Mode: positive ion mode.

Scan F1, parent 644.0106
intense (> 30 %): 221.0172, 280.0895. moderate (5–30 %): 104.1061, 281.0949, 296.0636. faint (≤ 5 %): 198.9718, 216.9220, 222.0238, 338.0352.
Reads as inorganic or metal-containing ion. A better scan would help confirm this. RT = 0.2 min

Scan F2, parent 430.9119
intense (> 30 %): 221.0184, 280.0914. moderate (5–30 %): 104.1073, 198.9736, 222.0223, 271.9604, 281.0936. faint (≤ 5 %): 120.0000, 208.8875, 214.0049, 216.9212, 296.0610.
Reads as salt cluster ion (C6O6F9Na4+). A better scan would help confirm this. RT = 0.2 min

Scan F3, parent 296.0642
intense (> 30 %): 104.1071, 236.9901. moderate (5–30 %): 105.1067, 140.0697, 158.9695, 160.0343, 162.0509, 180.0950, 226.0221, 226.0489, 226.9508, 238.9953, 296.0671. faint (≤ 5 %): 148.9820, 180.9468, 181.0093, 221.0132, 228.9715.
Likely Glycero-3-phosphocholine, C[N+](C)(C)CCOP(=O)([O-])OCC(O)CO (C8H20NO6P, [M+K]+). A better scan would help confirm this. RT = 0.3 min.
Chance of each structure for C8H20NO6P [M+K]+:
- Glycero-3-phosphocholine, C[N+](C)(C)CCOP(=O)([O-])OCC(O)CO: 0.80
- something else: 0.20
Fragment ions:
- 296.0671: C8H20KNO6P+ precursor
- 236.9901: C5H11KO6P+
- 226.0221: C4H14KNO5P+
- 140.0697: C7H10NO2+
- 104.1071: C5H14NO+ choline

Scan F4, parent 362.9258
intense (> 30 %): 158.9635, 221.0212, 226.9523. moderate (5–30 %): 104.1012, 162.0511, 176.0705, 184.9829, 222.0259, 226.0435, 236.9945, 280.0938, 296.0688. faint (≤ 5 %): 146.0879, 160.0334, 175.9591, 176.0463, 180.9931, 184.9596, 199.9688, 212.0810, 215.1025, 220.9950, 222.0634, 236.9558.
Reads as inorganic or metal-containing ion. A better scan would help confirm this. RT = 0.4 min

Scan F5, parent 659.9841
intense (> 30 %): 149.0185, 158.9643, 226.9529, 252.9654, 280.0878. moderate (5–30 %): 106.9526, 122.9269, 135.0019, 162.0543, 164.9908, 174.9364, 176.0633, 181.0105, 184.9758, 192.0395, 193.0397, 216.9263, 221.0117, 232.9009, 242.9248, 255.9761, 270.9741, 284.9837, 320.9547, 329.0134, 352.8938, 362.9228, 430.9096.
Reads as inorganic or metal-containing ion. A better scan would help confirm this. RT = 0.4 min

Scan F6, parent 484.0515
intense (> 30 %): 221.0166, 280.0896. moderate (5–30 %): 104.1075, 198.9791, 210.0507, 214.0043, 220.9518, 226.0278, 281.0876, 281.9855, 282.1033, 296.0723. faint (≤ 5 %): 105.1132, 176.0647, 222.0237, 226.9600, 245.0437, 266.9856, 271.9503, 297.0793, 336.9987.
Best ion formula, uncertain: C23H19ClN3O3S2+. RT = 0.5 min.
Fragment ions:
- 222.0237: C7H12NO3S2+

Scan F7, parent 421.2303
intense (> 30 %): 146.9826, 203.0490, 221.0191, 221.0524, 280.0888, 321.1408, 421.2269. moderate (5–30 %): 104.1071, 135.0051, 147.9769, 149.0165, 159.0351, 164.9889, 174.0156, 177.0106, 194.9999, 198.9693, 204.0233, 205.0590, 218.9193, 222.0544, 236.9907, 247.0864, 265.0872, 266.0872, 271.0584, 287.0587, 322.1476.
[M+Na]+ of C18H39O7P; best candidate, uncertain: Tri(butoxyethyl)phosphate, CCCCOCCOP(=O)(OCCOCCCC)OCCOCCCC. RT = 0.6 min.
Chance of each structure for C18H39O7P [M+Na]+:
- Tri(butoxyethyl)phosphate, CCCCOCCOP(=O)(OCCOCCCC)OCCOCCCC: 0.63
- something else: 0.37
Fragment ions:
- 421.2269: C18H39NaO7P+ precursor
- 321.1408: C12H27NaO6P+
- 205.0590: C6H15NaO4P+

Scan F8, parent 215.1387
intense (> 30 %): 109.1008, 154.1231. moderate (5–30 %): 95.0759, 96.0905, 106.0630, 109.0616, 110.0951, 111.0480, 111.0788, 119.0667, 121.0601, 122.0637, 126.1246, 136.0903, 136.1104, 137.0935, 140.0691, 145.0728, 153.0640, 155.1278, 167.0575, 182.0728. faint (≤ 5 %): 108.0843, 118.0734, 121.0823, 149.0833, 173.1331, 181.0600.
Best ion formula, uncertain: C10H19N2O3+. RT = 2.9 min.
Chance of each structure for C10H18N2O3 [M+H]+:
- Dethiobiotin, CC1NC(=O)NC1CCCCCC(=O)O: 0.28
- something else: 0.72
Fragment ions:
- 154.1231: C9H16NO+
- 153.0640: C7H9N2O2+
- 140.0691: C7H10NO2+
- 136.1104: C9H14N+
- 121.0601: C3H9N2O3+
- 111.0788: C7H11O+
- 110.0951: C7H12N+
- 109.1008: C8H13+
- 109.0616: C2H9N2O3+

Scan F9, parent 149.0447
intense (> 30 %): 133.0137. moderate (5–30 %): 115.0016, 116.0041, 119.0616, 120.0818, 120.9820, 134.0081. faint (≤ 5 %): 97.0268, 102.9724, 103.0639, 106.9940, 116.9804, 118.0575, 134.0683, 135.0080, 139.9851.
Best ion formula, uncertain: C6H13S2+. A better scan would help confirm this. RT = 3.1 min.
Fragment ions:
- 133.0137: C5H9S2+

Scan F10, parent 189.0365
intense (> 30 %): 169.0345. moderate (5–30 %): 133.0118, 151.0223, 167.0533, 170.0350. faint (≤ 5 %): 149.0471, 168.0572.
Best ion formula, uncertain: C5H10NaO6+. This ion alone may not settle the call. Much of the strong signal is not assigned to this ion. RT = 3.2 min

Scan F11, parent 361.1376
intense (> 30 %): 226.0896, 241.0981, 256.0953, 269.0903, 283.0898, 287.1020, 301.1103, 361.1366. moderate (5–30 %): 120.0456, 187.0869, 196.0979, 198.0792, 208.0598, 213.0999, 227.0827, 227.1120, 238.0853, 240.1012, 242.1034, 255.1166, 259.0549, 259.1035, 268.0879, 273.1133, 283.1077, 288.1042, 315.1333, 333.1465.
C18H21N2O6+; most likely C18H20N2O6 as [M+H]+. No structure assigned. A better scan would help confirm this. RT = 3.2 min.
Fragment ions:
- 361.1366: C18H21N2O6+ precursor
- 333.1465: C17H21N2O5+
- 315.1333: C17H19N2O4+
- 287.1020: C15H15N2O4+
- 283.1077: C16H15N2O3+
- 283.0898: C12H15N2O6+
- 273.1133: C16H17O4+
- 269.0903: C15H13N2O3+
- 256.0953: C15H14NO3+
- 241.0981: C14H13N2O2+
- 240.1012: C15H14NO2+
- 238.0853: C15H12NO2+
- 227.0827: C13H11N2O2+
- 213.0999: C13H13N2O+
- 208.0598: C10H10NO4+
- 196.0979: C10H14NO3+
- 187.0869: C11H11N2O+
- 120.0456: C7H6NO+

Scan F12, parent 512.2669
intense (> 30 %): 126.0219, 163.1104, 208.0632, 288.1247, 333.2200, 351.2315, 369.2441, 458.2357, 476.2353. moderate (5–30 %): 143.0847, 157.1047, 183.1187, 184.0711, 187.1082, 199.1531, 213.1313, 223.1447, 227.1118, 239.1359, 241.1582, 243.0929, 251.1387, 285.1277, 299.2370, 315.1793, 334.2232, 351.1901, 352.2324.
C26H42NO7S+; most likely C26H41NO7S as [M+H]+. No structure assigned. RT = 3.4 min.
Fragment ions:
- 458.2357: C26H36NO4S+
- 333.2200: C24H29O+
- 241.1582: C17H21O+
- 213.1313: C12H21OS+
- 208.0632: C7H14NO4S+
- 183.1187: C11H19S+
- 163.1104: C11H15O+
- 157.1047: C9H17S+
- 143.0847: C11H11+
- 126.0219: C2H8NO3S+

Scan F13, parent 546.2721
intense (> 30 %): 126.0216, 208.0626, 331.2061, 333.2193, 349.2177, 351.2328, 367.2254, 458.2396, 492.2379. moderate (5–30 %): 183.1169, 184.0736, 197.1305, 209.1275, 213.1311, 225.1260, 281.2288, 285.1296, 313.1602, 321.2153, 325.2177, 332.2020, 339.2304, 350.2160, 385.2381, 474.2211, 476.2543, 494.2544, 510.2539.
Best ion formula, uncertain: C26H44NO9S+. RT = 3.4 min.
Fragment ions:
- 510.2539: C26H40NO7S+
- 492.2379: C26H38NO6S+
- 339.2304: C23H31O2+
- 333.2193: C24H29O+
- 281.2288: C18H33S+
- 225.1260: C16H17O+
- 213.1311: C12H21OS+
- 208.0626: C7H14NO4S+
- 197.1305: C15H17+
- 184.0736: C12H10NO+
- 183.1169: C14H15+
- 126.0216: C2H8NO3S+

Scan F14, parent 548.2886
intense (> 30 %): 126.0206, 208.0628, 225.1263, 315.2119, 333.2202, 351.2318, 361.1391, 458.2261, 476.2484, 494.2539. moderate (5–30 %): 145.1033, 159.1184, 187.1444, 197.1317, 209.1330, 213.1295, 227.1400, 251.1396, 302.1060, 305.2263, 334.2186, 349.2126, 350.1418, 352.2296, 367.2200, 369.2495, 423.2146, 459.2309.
Best ion formula, uncertain: C26H46NO9S+. This ion alone may not settle the call. RT = 3.4 min.
Fragment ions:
- 494.2539: C26H40NO6S+
- 476.2484: C26H38NO5S+
- 423.2146: C23H35O5S+
- 369.2495: C17H37O8+
- 350.1418: C14H24NO9+
- 349.2126: C24H29O2+
- 302.1060: C13H20NO5S+
- 251.1396: C18H19O+
- 227.1400: C16H19O+
- 225.1263: C16H17O+
- 213.1295: C12H21OS+
- 208.0628: C7H14NO4S+
- 197.1317: C15H17+
- 159.1184: C9H19S+
- 145.1033: C8H17S+
- 126.0206: C2H8NO3S+

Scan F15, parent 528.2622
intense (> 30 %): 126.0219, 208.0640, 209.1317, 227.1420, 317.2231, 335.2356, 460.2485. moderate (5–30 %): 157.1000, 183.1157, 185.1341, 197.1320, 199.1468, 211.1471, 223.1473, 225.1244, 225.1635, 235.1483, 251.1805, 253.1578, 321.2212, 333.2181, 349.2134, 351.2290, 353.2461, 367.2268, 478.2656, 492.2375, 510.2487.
Best ion formula, uncertain: C26H42NO8S+. RT = 3.5 min.
Fragment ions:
- 510.2487: C26H40NO7S+
- 492.2375: C26H38NO6S+
- 351.2290: C24H31O2+
- 349.2134: C24H29O2+
- 335.2356: C24H31O+
- 333.2181: C24H29O+
- 317.2231: C24H29+
- 253.1578: C18H21O+
- 227.1420: C16H19O+
- 225.1635: C17H21+
- 225.1244: C16H17O+
- 223.1473: C17H19+
- 211.1471: C16H19+
- 209.1317: C16H17+
- 208.0640: C7H14NO4S+
- 199.1468: C15H19+
- 197.1320: C15H17+
- 185.1341: C11H21S+
- 183.1157: C14H15+
- 157.1000: C12H13+
- 126.0219: C2H8NO3S+

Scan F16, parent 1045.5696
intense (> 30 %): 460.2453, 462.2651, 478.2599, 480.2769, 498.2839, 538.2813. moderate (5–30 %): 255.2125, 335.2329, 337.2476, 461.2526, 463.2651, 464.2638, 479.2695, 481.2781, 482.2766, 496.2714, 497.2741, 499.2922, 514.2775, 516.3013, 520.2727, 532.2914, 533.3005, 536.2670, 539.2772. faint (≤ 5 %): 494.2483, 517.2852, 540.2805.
Best ion formula, uncertain: C52H89N2O15S2+. This ion alone may not settle the call. RT = 3.5 min.
Fragment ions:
- 460.2453: C29H34NO4+

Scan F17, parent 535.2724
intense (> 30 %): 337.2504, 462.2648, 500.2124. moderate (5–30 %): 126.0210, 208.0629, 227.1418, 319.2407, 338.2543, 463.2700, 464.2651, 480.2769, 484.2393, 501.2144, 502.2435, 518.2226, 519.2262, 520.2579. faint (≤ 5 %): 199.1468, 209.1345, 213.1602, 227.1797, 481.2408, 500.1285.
Best ion formula, uncertain: C27H44NaO7S+. This ion alone may not settle the call. RT = 3.8 min

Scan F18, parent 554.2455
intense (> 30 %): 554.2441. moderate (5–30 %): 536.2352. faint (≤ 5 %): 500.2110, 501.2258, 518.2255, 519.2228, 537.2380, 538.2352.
Precursor loses H2O to 536.2352, 2 H2O to 518.2255, 3 H2O to 500.2110. RT = 3.9 min

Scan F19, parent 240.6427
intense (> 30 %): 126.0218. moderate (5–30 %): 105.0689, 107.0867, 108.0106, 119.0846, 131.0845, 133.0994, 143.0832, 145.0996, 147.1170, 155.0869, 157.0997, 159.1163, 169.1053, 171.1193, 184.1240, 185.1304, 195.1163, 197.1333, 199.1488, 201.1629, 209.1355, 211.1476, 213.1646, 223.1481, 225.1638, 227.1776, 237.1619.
Not annotated. RT = 4.0 min

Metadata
Source given for the study: animalia
MS platform: maXis
Preparation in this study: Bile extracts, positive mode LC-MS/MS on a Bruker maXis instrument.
Method: positive mode LC-MS/MS, maXis
Material: bile
Dataset: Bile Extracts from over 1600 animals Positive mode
Keywords: Bile Acids, Animals, Bile Salts
Accession: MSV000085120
